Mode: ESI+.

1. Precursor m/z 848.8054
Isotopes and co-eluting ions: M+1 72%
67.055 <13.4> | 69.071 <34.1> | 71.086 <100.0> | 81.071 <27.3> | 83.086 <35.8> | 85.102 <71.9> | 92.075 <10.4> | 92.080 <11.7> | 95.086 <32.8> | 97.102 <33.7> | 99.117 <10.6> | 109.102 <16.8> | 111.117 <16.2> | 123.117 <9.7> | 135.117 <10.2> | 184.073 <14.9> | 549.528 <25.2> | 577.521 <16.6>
Tentative composition C54H106NO5+. Another ion of the same compound would help confirm this. Eluted at 12.0 min. Collision energy 30.
Annotated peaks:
- 577.521 C37H69O4+
- 549.528 C36H69O3+
- 184.073 C9H12O4+•
- 135.117 C10H15+
- 123.117 C9H15+
- 111.117 C8H15+
- 109.102 C8H13+
- 99.117 C7H15+
- 97.102 C7H13+
- 95.086 C7H11+
- 85.102 C6H13+
- 83.086 C6H11+
- 81.071 C6H9+
- 71.086 C5H11+
- 69.071 C5H9+
- 67.055 C5H7+

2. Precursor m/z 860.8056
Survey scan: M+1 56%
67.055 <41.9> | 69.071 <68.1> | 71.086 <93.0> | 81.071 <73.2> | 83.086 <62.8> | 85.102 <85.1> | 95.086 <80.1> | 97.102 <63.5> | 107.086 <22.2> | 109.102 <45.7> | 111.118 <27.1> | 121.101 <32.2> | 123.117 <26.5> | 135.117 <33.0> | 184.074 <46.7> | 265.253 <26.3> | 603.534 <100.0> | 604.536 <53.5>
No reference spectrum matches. Formula: undetermined. Fragments with one fitting formula: 135.117 C10H15+, 123.117 C9H15+, 121.101 C9H13+, 111.118 C8H15+, 109.102 C8H13+, 107.086 C8H11+, 97.102 C7H13+, 95.086 C7H11+, 85.102 C6H13+, 83.086 C6H11+, 81.071 C6H9+, 71.086 C5H11+, 69.071 C5H9+, 67.055 C5H7+. Eluted at 12.1 min. Collision energy 30.

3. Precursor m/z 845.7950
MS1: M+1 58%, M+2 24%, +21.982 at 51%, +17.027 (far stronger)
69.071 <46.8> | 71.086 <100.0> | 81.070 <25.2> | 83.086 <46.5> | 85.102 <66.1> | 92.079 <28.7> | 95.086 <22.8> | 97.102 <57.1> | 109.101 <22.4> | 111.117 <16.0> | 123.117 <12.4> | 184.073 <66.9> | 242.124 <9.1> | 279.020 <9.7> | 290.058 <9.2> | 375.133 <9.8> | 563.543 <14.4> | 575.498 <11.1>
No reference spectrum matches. Formula: undetermined. Fragments with one fitting formula: 123.117 C9H15+, 111.117 C8H15+, 109.101 C8H13+, 97.102 C7H13+, 95.086 C7H11+, 85.102 C6H13+, 83.086 C6H11+, 81.070 C6H9+, 71.086 C5H11+, 69.071 C5H9+. Eluted at 12.1 min. Collision energy 30.

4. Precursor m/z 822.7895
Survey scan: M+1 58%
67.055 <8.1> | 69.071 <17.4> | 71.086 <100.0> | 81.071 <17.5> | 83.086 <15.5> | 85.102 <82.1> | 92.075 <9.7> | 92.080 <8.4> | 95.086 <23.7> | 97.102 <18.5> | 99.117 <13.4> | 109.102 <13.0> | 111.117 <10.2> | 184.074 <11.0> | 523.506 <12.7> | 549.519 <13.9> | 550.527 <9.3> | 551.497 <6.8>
Tentative composition C52H104NO5+. Eluted at 12.0 min. Collision energy 30.
Annotated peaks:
- 184.074 C9H12O4+•
- 111.117 C8H15+
- 109.102 C8H13+
- 99.117 C7H15+
- 97.102 C7H13+
- 95.086 C7H11+
- 85.102 C6H13+
- 83.086 C6H11+
- 81.071 C6H9+
- 71.086 C5H11+
- 69.071 C5H9+
- 67.055 C5H7+

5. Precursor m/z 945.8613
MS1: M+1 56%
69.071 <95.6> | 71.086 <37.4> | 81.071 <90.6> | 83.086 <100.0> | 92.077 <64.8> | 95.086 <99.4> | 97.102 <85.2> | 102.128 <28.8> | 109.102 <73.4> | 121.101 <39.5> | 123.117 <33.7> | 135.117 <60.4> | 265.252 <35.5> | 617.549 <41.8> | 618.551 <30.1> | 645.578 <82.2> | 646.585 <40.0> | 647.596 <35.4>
Tentative composition C59H113N2O6+. Another ion of the same compound would help confirm this. Eluted at 12.1 min. Collision energy 30.
Annotated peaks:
- 647.596 C37H79N2O6+
- 645.578 C37H77N2O6+
- 618.551 C39H72NO4+
- 617.549 C35H73N2O6+
- 135.117 C10H15+
- 123.117 C9H15+
- 121.101 C9H13+
- 109.102 C8H13+
- 102.128 C6H16N+
- 97.102 C7H13+
- 95.086 C7H11+
- 83.086 C6H11+
- 81.071 C6H9+
- 71.086 C5H11+
- 69.071 C5H9+

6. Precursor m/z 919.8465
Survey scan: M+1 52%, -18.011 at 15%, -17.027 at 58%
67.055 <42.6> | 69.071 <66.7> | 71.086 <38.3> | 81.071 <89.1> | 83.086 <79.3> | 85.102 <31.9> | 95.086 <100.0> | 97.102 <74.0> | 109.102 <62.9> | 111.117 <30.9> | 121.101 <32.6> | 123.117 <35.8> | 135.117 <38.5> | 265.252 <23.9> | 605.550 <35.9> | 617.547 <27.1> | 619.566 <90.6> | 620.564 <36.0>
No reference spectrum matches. Formula: undetermined. Fragments with one fitting formula: 135.117 C10H15+, 123.117 C9H15+, 121.101 C9H13+, 111.117 C8H15+, 109.102 C8H13+, 97.102 C7H13+, 95.086 C7H11+, 85.102 C6H13+, 83.086 C6H11+, 81.071 C6H9+, 71.086 C5H11+, 69.071 C5H9+, 67.055 C5H7+. Eluted at 12.0 min. Collision energy 30.

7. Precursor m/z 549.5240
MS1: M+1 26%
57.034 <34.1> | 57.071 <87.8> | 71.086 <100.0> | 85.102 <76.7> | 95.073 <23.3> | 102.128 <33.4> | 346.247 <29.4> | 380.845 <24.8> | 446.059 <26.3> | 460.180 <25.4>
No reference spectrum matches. Formula: undetermined. Fragments with one fitting formula: 102.128 C6H16N+, 85.102 C6H13+, 71.086 C5H11+, 57.071 C4H9+, 57.034 C3H5O+. Eluted at 12.1 min. Collision energy 30.

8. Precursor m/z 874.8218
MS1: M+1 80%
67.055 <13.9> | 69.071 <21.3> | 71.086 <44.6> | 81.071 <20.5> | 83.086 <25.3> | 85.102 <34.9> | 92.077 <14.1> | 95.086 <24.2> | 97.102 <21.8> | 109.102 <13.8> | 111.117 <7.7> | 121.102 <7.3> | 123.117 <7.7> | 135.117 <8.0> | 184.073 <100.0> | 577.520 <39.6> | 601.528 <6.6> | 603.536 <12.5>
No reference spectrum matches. Formula: undetermined. Fragments with one fitting formula: 135.117 C10H15+, 123.117 C9H15+, 121.102 C9H13+, 111.117 C8H15+, 109.102 C8H13+, 97.102 C7H13+, 95.086 C7H11+, 85.102 C6H13+, 83.086 C6H11+, 81.071 C6H9+, 71.086 C5H11+, 69.071 C5H9+, 67.055 C5H7+. Eluted at 12.1 min. Collision energy 30.

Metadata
Source: Homo sapiens
Mass spectrometer: Thermo Q Exactive Orbitrap
Genotype: IFITM3 overexpression
Strain: THP1
Material: cultured cells
This injection: chromatography: Reversed phase; ACQUITY UPLC HSS T3 (150 x 2.1mm,1.8um); group: THP1 Oe-IFITM3
Data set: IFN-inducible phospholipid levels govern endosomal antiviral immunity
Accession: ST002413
